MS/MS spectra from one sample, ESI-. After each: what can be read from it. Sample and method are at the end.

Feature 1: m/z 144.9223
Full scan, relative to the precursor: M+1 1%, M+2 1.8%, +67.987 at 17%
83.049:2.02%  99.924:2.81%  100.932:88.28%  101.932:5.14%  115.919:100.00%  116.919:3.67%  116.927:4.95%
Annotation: Reads as inorganic or metal-containing ion. It comes off at 1235 s. CE 21.5.

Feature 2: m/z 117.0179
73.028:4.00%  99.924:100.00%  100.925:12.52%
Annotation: Reads as inorganic or metal-containing ion. This scan alone may not settle the call. The spectrum may be mixed. It comes off at 1236 s. CE 21.5.

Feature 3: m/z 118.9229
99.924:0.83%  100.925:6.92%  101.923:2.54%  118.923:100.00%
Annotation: Reads as inorganic or metal-containing ion. It comes off at 1238 s. CE 21.5.

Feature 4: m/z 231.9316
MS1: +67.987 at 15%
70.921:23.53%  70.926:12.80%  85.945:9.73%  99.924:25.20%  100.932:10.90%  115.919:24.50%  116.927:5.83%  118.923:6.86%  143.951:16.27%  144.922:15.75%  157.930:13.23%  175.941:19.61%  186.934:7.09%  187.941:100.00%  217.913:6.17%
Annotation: Reads as inorganic or metal-containing ion. It comes off at 1234 s. CE 21.5.

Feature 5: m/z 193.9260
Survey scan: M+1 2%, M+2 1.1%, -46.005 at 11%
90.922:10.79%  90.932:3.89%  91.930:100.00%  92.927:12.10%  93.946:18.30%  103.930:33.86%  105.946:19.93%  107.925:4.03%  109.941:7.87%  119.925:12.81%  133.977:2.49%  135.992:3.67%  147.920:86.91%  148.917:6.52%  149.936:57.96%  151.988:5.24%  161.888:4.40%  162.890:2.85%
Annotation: Reads as inorganic or metal-containing ion. It comes off at 1236 s. CE 21.5.

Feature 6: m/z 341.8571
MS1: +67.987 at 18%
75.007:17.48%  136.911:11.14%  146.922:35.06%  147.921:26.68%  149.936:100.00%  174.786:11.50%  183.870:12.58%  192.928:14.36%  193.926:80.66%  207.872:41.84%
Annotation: Reads as inorganic or metal-containing ion. It comes off at 1234 s. CE 21.5.

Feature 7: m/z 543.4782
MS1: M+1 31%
222.816:0.81%  254.021:0.83%  414.052:0.77%  499.488:12.54% [C35H63O- (loss of CO2)]  543.478:100.00% [C36H63O3- (precursor)]
Annotation: Ion formula probably C36H63O3-. It comes off at 1238 s. CE 21.5.

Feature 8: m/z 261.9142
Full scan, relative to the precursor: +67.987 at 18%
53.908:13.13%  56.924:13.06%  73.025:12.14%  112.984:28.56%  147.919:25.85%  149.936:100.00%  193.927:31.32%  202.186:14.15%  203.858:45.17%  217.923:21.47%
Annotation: Reads as inorganic or metal-containing ion. It comes off at 1236 s. CE 21.5.

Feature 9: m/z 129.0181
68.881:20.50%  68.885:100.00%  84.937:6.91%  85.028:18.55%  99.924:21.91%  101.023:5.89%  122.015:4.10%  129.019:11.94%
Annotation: Reads as inorganic or metal-containing ion. The spectrum may be mixed. It comes off at 1234 s. CE 21.5.

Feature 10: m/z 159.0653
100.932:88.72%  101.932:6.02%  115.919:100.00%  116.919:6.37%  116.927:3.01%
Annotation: Reads as inorganic or metal-containing ion. The spectrum may be mixed. It comes off at 1237 s. CE 21.5.

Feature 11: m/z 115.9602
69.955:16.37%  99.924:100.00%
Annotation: Reads as inorganic or metal-containing ion. This scan alone may not settle the call. The spectrum may be mixed. It comes off at 1237 s. CE 21.5.

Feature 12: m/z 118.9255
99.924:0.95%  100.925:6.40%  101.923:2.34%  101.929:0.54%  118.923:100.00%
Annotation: Reads as inorganic or metal-containing ion. It comes off at 1235 s. CE 21.5.

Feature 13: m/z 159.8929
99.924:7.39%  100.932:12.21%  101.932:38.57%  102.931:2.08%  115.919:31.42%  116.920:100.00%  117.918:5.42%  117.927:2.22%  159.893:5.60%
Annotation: Reads as inorganic or metal-containing ion. The spectrum may be mixed. It comes off at 1234 s. CE 21.5.

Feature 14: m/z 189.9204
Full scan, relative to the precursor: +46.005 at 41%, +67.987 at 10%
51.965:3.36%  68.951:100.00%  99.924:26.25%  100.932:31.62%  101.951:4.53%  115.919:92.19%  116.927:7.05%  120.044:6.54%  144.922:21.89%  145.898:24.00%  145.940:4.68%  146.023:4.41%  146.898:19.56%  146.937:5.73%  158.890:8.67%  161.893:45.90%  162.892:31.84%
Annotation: Reads as inorganic or metal-containing ion. It comes off at 1238 s. CE 21.5.

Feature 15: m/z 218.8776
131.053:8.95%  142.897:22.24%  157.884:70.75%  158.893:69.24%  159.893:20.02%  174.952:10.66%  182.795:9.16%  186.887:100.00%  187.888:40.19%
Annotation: Reads as inorganic or metal-containing ion. It comes off at 1234 s. CE 21.5.

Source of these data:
Organism or sample type: Solanum lycopersicum
Mass spectrometer: Thermo Q Exactive Plus Orbitrap
Material: roots
Method: C30 reversed phase, negative mode
Strain: Moneymaker
Treatment: hypoxia (48 h waterlogging)
Extract: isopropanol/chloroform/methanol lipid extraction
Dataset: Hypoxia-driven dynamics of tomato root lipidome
